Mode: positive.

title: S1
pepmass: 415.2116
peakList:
  119.0856: 999  # C9H11+
  243.1514: 913
  415.2105: 690  # C24H31O6+ (precursor)
  83.0492: 221  # C5H7O+
  133.1013: 182  # C10H13+
  107.0856: 176  # C8H11+
  271.1452: 175
  215.0838: 145
  81.0701: 144  # C6H9+
  397.2002: 142  # C24H29O5+ (H2O lost)
  121.1013: 141  # C9H13+
  135.0805: 138  # C9H11O+
  159.1172: 134  # C12H15+
  109.0649: 134  # C7H9O+
  397.2390: 127
  95.0855: 127  # C7H11+
  173.0964: 123  # C12H13O+
  123.0804: 121  # C8H11O+
  331.0822: 116
  109.1013: 116  # C8H13+
  105.0702: 110  # C8H9+
  183.1171: 106  # C14H15+
  101.0599: 105  # C5H9O2+
  337.1805: 102  # C22H25O3+ (C2H6O3 lost)
  187.0884: 101
  171.1169: 98  # C13H15+
  97.0649: 96  # C6H9O+
  157.1013: 96  # C12H13+
Call: Likely Eplerenone, COC(=O)C1CC2=CC(=O)CCC2(C)C23OC2CC2(C)C(CCC24CCC(=O)O4)C13 (C24H30O6, [M+H]+). (p = 0.78). Retention 583 s.
Chance of each structure for C24H30O6 [M+H]+: Eplerenone, COC(=O)C1CC2=CC(=O)CCC2(C)C23OC2CC2(C)C(CCC24CCC(=O)O4)C13: 78%; CC(=O)C1CC(=O)C2(C)C1(C)CC(=O)C13OC21C(=O)CC1C(C)(C)C(=O)CCC13C: 4%; CC1=C2CC(=O)OC(C)(C)C2=CCC2(C)C3=C(COC3=O)C(C)(C(=O)C(C)O)CC12: 4%; something else: 14%

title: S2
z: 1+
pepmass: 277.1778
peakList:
  277.1790: 999  # C15H26NaO3+ (precursor)
  217.1222: 306
  259.1693: 276
  119.0854: 253  # C9H11+
  107.0857: 238  # C8H11+
  159.1167: 237  # C12H15+
  157.1019: 231  # C12H13+
  81.0701: 209  # C6H9+
  161.0965: 205
  217.1589: 201  # C15H21O+ (H5NaO2 lost)
  133.1012: 196  # C10H13+
  121.1011: 195  # C9H13+
  245.1539: 185
  109.1010: 183  # C8H13+
  173.1325: 176  # C13H17+
  95.0857: 173  # C7H11+
  231.1382: 168
  175.1119: 167  # C12H15O+
  171.1172: 157  # C13H15+
  189.1278: 157  # C13H17O+ (C2H9NaO2 lost)
  245.1171: 156
  199.1477: 154  # C15H19+ (H7NaO3 lost)
  185.1324: 153  # C14H17+ (CH9NaO3 lost)
  259.1335: 150
  145.1012: 149  # C11H13+
  203.1066: 147
  231.1748: 146
  199.1120: 135
Call: Likely formula C15H26O3 ([M+Na]+, ion C15H26NaO3+). This scan alone may not settle the call. (p = 0.84). Retention 584 s.

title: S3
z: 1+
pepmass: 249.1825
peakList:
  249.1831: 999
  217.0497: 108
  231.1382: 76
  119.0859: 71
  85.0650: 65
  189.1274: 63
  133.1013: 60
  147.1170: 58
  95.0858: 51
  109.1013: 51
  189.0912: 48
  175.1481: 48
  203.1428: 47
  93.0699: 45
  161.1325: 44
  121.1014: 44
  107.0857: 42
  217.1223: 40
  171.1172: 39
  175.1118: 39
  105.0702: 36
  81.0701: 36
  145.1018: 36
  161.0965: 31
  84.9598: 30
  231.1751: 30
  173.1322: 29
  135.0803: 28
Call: Ion formula probably C14H26NaO2+. This scan alone may not settle the call. Retention 585 s.

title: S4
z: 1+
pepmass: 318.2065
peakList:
  270.2793: 999
  283.1692: 431  # C19H23O2+ (H2O + NH3 lost)
  301.1795: 258  # C19H25O3+ (NH3 lost)
  88.0757: 212
  122.0813: 209
  300.2896: 127
  171.1168: 105  # C13H15+
  95.0856: 93  # C7H11+
  118.0863: 91
  97.0648: 87  # C6H9O+
  119.0855: 80  # C9H11+
  282.2798: 74
  185.0959: 73  # C13H13O+
  199.1123: 68  # C14H15O+
  300.2004: 65
  255.1754: 65  # C18H23O+ (CH5NO2 lost)
  113.0597: 60  # C6H9O2+
  133.1013: 59  # C10H13+
  173.1336: 59
  159.1167: 54  # C12H15+
  93.0699: 50  # C7H9+
  300.1669: 50
  258.1571: 49
  157.1013: 49  # C12H13+
  227.1075: 48
  107.0851: 48  # C8H11+
  101.0595: 48  # C5H9O2+
  191.1433: 47  # C13H19O+
Call: The ion is C19H28NO3+. (p = 1.00). Retention 585 s.

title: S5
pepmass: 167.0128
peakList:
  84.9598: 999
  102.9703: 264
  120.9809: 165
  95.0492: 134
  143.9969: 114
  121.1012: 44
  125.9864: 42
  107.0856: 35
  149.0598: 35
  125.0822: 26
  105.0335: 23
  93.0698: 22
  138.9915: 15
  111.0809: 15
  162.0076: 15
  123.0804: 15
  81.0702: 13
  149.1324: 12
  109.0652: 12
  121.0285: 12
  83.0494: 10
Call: Reads as inorganic or metal-containing ion. (p = 0.80). Retention 589 s.

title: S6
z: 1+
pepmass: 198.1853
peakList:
  198.1856: 999  # C12H24NO+ (precursor)
  91.0543: 709  # C7H7+
  115.9643: 527
  83.0856: 323  # C6H11+
  133.9753: 268
  163.1483: 257  # C12H19+ (H2O + NH3 lost)
  114.0915: 134  # C6H12NO+ (C6H12 lost)
  97.1012: 133  # C7H13+
  97.0648: 120  # C6H9O+
  86.0602: 119  # C4H8NO+
  111.0806: 116  # C7H11O+ (C5H13N lost)
  95.0858: 103  # C7H11+
  181.1592: 85  # C12H21O+ (NH3 lost)
  181.1028: 74
  81.0700: 73  # C6H9+
  151.9793: 62
  121.1014: 58  # C9H13+ (C3H11NO lost)
  79.0551: 57  # C6H7+
Call: Ion formula probably C12H24NO+. May be an in-source fragment. (p = 0.81). Retention 590 s.

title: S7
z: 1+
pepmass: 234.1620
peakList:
  234.1622: 999  # C12H25ClNO+ (precursor)
  163.1482: 393
  83.0857: 370  # C6H11+
  97.1012: 284  # C7H13+
  198.1853: 205  # C12H24NO+ (HCl lost)
  181.1588: 191
  81.0701: 158  # C6H9+
  107.0856: 145  # C8H11+
  100.0757: 133  # C5H10NO+
  121.1012: 125  # C9H13+
  114.0914: 119  # C6H12NO+
  95.0855: 117  # C7H11+
  111.0805: 113  # C7H11O+
  97.0649: 108  # C6H9O+
  125.0962: 90  # C8H13O+
  128.1070: 66  # C7H14NO+
  93.0700: 64  # C7H9+
  86.0601: 59  # C4H8NO+
  109.1012: 55  # C8H13+
  135.1167: 43
  123.1168: 41  # C9H15+
  139.1119: 36
  88.0757: 34  # C4H10NO+
  142.1228: 29  # C8H16NO+ (C4H9Cl lost)
  85.0650: 28  # C5H9O+
  79.0544: 28  # C6H7+
  156.1749: 27  # C10H22N+ (C2H3ClO lost)
  139.1482: 26  # C10H19+ (C2H6ClNO lost)
Call: Ion formula probably C12H25ClNO+. (p = 0.79). Retention 590 s.

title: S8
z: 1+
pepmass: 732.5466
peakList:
  117.0911: 999  # C6H13O2+
  175.1329: 350  # C9H19O3+
  115.0753: 181  # C6H11O2+
  233.1752: 98  # C12H25O4+
  99.0806: 73  # C6H11O+
  101.0961: 62  # C6H13O+
  175.1473: 52  # C13H19+
  87.0442: 47  # C4H7O2+
  157.1223: 44  # C9H17O2+
  555.2639: 38
  173.1172: 37
  530.8055: 34
  291.2198: 31
  184.0741: 30
  206.1216: 28
  344.0590: 28
  79.0543: 28
  295.1163: 28
  92.0843: 27
  120.9112: 27
  395.0971: 27
  389.7805: 27
  132.1353: 26
  261.9691: 26
Call: Likely PPG (12), CC(O)COC(C)COC(C)COC(C)COC(C)COC(C)COC(C)COC(C)COC(C)COC(C)COC(C)COC(C)CO (C36H74O13, [M+NH4]+). (p = 0.87). Retention 594 s.
Chance of each structure for C36H74O13 [M+NH4]+: PPG (12), CC(O)COC(C)COC(C)COC(C)COC(C)COC(C)COC(C)COC(C)COC(C)COC(C)COC(C)COC(C)CO: 87%; something else: 13%

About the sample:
Source given for the study: environmental samples
MS platform: Q Exactive
Preparation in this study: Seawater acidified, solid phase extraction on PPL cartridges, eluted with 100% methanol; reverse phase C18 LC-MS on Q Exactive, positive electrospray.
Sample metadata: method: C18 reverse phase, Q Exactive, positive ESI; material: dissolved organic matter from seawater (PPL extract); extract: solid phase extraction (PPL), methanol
Data set: Lab ETNP 2017 and 2018
Repository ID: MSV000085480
